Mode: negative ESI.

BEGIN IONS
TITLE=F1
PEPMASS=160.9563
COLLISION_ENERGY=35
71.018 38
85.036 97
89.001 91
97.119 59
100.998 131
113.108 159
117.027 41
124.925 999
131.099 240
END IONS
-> Ion formula probably C6H3Cl2O-. This scan alone may not settle the call. Some main peaks are unassigned, so the spectrum may be mixed. RT 44.5 min.

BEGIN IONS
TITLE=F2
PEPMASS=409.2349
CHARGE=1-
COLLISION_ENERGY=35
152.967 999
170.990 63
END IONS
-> Ion formula probably C19H38O7P-. This scan alone may not settle the call. Some main peaks are unassigned, so the spectrum may be mixed. RT 44.5 min.

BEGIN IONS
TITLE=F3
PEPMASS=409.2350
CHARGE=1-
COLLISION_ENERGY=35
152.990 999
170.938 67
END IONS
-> Ion formula probably C19H38O7P-. RT 44.5 min.

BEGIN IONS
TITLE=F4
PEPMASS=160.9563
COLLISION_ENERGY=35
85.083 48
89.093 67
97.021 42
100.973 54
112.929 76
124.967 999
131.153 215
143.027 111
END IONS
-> Ion formula probably C6H3Cl2O-. This scan alone may not settle the call. Some main peaks are unassigned, so the spectrum may be mixed. RT 44.6 min.

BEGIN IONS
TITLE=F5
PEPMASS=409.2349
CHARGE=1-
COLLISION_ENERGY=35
152.958 999 C2H2O6P-
170.950 58
END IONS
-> Ion formula probably C19H38O7P-. This scan alone may not settle the call. RT 44.6 min.

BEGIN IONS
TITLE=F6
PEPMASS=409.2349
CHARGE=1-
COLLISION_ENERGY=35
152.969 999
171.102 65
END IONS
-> Ion formula probably C19H38O7P-. This scan alone may not settle the call. Some main peaks are unassigned, so the spectrum may be mixed. RT 44.6 min.

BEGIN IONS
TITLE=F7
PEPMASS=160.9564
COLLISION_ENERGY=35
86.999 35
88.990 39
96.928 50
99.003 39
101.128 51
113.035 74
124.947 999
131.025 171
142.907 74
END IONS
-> Ion formula probably C6H3Cl2O-. This scan alone may not settle the call. Some main peaks are unassigned, so the spectrum may be mixed. RT 44.6 min.

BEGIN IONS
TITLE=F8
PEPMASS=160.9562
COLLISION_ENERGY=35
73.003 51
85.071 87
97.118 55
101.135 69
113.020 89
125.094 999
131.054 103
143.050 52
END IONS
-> Ion formula probably C6H3Cl2O-. This scan alone may not settle the call. Some main peaks are unassigned, so the spectrum may be mixed. RT 44.6 min.

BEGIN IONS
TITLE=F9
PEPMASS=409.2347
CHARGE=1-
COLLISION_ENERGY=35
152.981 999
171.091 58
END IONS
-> Ion formula probably C19H38O7P-. This scan alone may not settle the call. Some main peaks are unassigned, so the spectrum may be mixed. RT 44.6 min.

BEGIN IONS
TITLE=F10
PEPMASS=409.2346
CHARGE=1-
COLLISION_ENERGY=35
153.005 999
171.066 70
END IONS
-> Ion formula probably C19H38O7P-. This scan alone may not settle the call. RT 44.7 min.

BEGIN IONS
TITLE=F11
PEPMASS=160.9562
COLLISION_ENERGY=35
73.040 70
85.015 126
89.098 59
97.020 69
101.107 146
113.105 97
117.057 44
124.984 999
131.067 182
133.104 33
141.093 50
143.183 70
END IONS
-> Ion formula probably C6H3Cl2O-. This scan alone may not settle the call. Some main peaks are unassigned, so the spectrum may be mixed. RT 44.7 min.

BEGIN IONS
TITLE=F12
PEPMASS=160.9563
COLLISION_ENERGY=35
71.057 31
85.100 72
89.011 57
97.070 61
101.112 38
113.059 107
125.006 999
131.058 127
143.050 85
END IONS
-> The ion is C6H3Cl2O-. This scan alone may not settle the call. Some main peaks are unassigned, so the spectrum may be mixed. RT 44.7 min.

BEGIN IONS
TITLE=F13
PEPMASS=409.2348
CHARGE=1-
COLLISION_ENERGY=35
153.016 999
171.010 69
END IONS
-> The ion is C19H38O7P-. This scan alone may not settle the call. Some main peaks are unassigned, so the spectrum may be mixed. RT 44.7 min.

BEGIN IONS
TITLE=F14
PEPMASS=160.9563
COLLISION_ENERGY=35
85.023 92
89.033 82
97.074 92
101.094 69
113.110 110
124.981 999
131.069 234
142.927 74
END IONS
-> Ion formula probably C6H3Cl2O-. This scan alone may not settle the call. RT 44.7 min.

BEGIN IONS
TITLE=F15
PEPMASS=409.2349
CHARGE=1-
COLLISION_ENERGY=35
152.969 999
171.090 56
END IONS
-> The ion is C19H38O7P-. This scan alone may not settle the call. Some main peaks are unassigned, so the spectrum may be mixed. RT 44.7 min.

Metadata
Listed for the study as a whole: Jatropha curcas, blank sample
Acquired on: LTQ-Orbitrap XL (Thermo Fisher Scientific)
Run details: organism: Jatropha curcas; tissue: fruit; isolate: KDRI2022_SE15_JC0003; dev stage: stage 3
Dataset: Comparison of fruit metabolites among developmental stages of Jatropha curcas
